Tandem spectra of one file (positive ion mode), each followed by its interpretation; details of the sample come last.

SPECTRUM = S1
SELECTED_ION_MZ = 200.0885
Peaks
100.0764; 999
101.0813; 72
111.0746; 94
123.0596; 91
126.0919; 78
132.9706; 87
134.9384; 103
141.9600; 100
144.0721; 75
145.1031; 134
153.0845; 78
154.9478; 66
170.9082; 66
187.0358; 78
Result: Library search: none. Formula: undetermined. By mass alone: 100.0764 C5H10NO+. RT 62 s.

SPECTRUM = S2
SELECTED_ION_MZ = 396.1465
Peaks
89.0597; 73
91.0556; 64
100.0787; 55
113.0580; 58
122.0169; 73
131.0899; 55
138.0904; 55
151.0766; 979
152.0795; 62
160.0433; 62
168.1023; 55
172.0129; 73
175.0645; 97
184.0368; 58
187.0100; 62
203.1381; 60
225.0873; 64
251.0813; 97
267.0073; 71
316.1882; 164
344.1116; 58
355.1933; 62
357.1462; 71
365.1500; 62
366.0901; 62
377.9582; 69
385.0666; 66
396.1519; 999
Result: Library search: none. Formula: undetermined. Mass differences fit SO3 to 316.1882. By mass alone: 89.0597 C4H9O2+. RT 176 s.

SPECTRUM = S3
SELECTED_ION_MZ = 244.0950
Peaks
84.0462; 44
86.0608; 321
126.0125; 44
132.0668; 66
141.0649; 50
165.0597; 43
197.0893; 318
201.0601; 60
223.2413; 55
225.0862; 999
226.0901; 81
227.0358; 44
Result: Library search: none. Formula: undetermined. By mass alone: 86.0608 C4H8NO+. RT 36 s.

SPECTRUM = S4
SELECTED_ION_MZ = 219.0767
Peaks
81.0704; 39
104.0493; 594 <C7H6N+>
111.0788; 65
139.1104; 58
148.0842; 53
156.1099; 46
161.0743; 51
171.0352; 41
173.0664; 56
195.9407; 78
198.0559; 82
206.0102; 41
207.9588; 39
217.1416; 53
219.0760; 999 <C11H11N2O3+ precursor>
Result: Tentative composition C11H11N2O3+. Confidence 0.63. RT 150 s.

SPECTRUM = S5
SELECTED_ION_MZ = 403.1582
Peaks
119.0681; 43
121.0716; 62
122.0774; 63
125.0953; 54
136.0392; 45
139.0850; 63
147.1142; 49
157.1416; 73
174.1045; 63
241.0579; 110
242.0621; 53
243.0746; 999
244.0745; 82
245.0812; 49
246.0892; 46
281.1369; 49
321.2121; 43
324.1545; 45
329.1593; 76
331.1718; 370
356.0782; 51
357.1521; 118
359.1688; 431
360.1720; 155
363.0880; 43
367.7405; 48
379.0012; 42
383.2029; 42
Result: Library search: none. Formula: undetermined. Mass differences fit CO2 to 359.1688, CH2O2 to 357.1521. RT 136 s.

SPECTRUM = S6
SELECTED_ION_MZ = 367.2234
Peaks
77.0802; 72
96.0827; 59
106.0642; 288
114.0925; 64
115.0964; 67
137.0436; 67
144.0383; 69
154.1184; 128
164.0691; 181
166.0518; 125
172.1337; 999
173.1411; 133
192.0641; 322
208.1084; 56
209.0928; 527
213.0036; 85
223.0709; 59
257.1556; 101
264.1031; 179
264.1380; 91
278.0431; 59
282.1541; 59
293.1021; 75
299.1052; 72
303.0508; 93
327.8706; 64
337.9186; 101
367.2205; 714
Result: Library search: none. Tentative formulas, best first: C19H31N2O5+ (score 0.09, explains 52%). By mass alone: 172.1337 C9H18NO2+, 106.0642 C7H8N+. RT 123 s.

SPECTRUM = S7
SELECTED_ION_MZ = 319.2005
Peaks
170.1177; 999 <C9H16NO2+>
171.1183; 62
319.2023; 537 <C18H27N2O3+ precursor>
Result: Ion C18H27N2O3+, likely [M+H]+ of C18H26N2O3; structure open. Class: Carboxylic acids and derivatives. Confidence 0.89. RT 176 s.
Chance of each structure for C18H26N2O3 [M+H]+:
  CC(=O)OCCN1CCCCC1C(=O)Nc1c(C)cccc1C (in silico) 13%
  none of these 87%

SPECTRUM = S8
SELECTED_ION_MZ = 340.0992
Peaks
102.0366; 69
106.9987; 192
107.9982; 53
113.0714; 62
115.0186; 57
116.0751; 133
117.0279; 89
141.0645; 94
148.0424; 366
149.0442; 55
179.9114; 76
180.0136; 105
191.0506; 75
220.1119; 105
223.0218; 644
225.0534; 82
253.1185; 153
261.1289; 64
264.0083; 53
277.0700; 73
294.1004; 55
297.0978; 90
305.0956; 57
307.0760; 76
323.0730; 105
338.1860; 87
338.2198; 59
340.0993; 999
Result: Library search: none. Tentative formulas, best first: C11H22N3O5S2+ (score 0.18, explains 60%). Mass differences fit NH3 to 323.0730. By mass alone: 113.0714 C5H9N2O+. RT 122 s.

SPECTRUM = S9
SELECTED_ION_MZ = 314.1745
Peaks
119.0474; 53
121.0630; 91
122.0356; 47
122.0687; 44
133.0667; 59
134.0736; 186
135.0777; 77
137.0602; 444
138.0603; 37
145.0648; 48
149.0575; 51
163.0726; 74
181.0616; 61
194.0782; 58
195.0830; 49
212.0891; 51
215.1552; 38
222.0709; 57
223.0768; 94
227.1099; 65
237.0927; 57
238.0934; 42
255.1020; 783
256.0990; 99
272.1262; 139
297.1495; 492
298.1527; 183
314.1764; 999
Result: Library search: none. Formula: undetermined. Mass differences fit C3H6 to 272.1262, C3H9N to 255.1020. By mass alone: 137.0602 C8H9O2+. RT 172 s.

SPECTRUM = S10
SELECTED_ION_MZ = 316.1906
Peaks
107.0490; 105 <C7H7O+>
119.0490; 37 <C8H7O+>
151.0753; 571 <C9H11O2+>
152.0787; 37
316.1907; 999 <C19H26NO3+ precursor>
Result: Tentative composition C19H26NO3+. Confidence 0.57. RT 184 s.

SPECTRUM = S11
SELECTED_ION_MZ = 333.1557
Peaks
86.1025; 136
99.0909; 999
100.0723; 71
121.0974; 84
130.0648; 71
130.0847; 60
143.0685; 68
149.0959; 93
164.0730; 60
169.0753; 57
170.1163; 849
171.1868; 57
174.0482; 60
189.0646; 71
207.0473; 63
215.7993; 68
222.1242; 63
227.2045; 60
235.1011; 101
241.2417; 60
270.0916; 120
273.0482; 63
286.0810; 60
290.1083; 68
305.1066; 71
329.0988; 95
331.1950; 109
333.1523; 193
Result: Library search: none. Tentative formulas, best first: C16H21N4O4+ (score 0.14, explains 54%). By mass alone: 130.0648 C9H8N+, 99.0909 C5H11N2+. RT 140 s.

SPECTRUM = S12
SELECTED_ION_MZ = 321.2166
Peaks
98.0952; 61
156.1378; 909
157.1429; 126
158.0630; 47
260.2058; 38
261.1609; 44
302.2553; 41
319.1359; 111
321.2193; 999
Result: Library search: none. Tentative formulas, best first: C18H29N2O3+ (score 0.37, explains 24%). RT 142 s.

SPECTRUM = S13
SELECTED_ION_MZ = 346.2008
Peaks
87.0435; 45 <C4H7O2+>
89.0595; 128
95.0484; 33 <C6H7O+>
107.0502; 42
111.0494; 33
113.0647; 27
117.0926; 26
119.0485; 32 <C8H7O+>
121.0656; 36
122.0396; 28
133.0914; 26
134.9644; 35
137.0591; 161 <C8H9O2+>
151.0750; 498 <C9H11O2+>
152.0755; 60
164.7935; 48
166.0950; 28
173.0881; 26
174.0165; 27
177.1115; 47
185.9679; 27
196.1327; 45 <C11H18NO2+>
201.0965; 29
208.1012; 30
255.1693; 26
277.1021; 28
327.2076; 31
346.1996; 999 <C20H28NO4+ precursor>
Result: Tentative composition C20H28NO4+. Confidence 0.85. RT 189 s.

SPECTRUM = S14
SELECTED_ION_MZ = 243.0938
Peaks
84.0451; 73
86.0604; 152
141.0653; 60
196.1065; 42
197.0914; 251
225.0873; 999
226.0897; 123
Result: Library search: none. Formula: undetermined. By mass alone: 86.0604 C4H8NO+. RT 36 s.

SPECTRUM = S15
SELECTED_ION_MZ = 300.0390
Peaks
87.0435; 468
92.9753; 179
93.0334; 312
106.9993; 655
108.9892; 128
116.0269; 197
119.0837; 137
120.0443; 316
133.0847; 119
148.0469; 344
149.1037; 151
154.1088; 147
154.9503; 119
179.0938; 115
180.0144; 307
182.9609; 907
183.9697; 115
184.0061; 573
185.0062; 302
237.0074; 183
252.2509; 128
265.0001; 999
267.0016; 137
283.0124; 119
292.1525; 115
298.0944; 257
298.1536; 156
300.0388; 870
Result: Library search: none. Formula: undetermined. Mass differences fit NH3 to 283.0124. By mass alone: 87.0435 C4H7O2+. RT 175 s.

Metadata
Species: Homo sapiens
Instrument: maXis impact HD
Study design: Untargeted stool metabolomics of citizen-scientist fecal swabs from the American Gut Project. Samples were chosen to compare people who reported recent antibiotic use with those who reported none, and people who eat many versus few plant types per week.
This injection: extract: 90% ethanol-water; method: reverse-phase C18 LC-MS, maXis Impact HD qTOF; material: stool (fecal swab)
Data set: American Gut Phase 1 - Metabolomics
Tags: human, stool, fecal, metabolome
